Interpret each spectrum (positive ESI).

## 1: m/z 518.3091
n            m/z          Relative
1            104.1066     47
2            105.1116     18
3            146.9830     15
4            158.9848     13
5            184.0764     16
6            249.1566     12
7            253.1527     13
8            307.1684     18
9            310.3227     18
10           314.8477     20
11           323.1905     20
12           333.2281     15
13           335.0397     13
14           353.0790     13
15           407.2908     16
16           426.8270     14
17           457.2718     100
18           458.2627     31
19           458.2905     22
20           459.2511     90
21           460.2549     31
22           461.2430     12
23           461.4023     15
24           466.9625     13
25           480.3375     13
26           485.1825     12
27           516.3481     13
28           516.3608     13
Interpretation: Ion formula probably C29H44NO7+. The call may need more than this one scan. Some main peaks are unassigned, so the spectrum may be mixed. Observed at 6.2 min.

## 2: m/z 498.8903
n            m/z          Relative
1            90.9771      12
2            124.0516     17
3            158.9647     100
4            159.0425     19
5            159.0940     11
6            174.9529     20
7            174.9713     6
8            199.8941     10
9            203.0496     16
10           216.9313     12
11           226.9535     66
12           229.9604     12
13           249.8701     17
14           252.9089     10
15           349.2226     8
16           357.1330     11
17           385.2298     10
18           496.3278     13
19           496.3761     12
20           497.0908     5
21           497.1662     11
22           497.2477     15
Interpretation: Reads as inorganic or metal-containing ion. This scan alone may not settle the call. (p = 0.76). Observed at 8.8 min.

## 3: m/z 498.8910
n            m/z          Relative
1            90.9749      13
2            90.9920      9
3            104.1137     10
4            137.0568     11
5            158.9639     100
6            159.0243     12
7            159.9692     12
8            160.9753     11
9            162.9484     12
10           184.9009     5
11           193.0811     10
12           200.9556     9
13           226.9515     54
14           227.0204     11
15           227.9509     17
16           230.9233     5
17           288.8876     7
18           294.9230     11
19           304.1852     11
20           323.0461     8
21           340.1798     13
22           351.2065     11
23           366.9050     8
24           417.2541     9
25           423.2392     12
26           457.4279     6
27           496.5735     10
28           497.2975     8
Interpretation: Reads as inorganic or metal-containing ion. This scan alone may not settle the call. (p = 0.78). Observed at 9.4 min.

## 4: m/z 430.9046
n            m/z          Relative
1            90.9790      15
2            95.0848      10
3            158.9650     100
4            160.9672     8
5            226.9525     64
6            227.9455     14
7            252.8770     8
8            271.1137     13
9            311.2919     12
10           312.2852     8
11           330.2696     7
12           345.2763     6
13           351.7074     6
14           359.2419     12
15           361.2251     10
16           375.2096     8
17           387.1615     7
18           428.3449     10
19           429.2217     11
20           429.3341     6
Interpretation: Reads as inorganic or metal-containing ion. This scan alone may not settle the call. (p = 0.65). Observed at 9.6 min.

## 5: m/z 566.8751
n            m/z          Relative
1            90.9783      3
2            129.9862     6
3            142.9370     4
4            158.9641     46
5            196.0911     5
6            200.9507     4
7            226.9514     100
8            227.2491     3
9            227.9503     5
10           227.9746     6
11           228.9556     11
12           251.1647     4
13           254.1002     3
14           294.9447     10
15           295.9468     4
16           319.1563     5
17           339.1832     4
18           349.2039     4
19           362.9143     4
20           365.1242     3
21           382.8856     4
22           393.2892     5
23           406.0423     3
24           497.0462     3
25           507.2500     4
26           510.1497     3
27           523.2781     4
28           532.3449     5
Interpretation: Reads as inorganic or metal-containing ion. (p = 0.80). Observed at 9.6 min.

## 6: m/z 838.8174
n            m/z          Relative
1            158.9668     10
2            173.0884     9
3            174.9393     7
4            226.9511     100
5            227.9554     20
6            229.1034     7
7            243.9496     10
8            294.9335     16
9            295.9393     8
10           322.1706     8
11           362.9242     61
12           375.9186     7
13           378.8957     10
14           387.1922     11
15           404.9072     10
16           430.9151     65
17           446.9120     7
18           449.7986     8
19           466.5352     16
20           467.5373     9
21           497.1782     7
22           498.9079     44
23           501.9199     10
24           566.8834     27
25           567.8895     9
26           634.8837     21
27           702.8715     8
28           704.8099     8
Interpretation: Likely salt cluster ion: C9H11N2O25Na11K+. (p = 0.62). Observed at 9.6 min.

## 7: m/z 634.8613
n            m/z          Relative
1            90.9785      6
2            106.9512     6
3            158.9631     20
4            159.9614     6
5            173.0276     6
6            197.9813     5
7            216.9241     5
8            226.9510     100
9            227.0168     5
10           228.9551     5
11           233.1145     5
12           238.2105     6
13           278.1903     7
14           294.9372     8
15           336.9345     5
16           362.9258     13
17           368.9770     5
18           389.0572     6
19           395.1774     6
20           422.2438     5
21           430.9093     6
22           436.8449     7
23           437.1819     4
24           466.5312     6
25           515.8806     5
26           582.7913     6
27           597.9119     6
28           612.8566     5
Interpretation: Reads as inorganic or metal-containing ion. This scan alone may not settle the call. (p = 0.78). Observed at 9.7 min.

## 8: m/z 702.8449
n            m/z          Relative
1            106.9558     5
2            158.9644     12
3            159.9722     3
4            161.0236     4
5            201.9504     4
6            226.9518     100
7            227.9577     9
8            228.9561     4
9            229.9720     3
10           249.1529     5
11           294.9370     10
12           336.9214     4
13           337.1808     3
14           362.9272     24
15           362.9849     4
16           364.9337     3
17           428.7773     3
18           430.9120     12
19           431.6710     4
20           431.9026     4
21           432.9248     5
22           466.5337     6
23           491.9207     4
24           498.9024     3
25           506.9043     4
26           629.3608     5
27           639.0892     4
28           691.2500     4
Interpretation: Likely salt cluster ion: C7H9N2O21Na9K+. (p = 0.57). Observed at 9.7 min.

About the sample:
Source given for the study: Scleractinia
Acquired on: maXis
Preparation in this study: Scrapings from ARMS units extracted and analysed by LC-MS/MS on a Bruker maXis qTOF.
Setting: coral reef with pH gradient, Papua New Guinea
Material: ARMS unit scrapings
Method: maXis qTOF LC-MS
Project: Papua New Guinea pH gradient ARMS
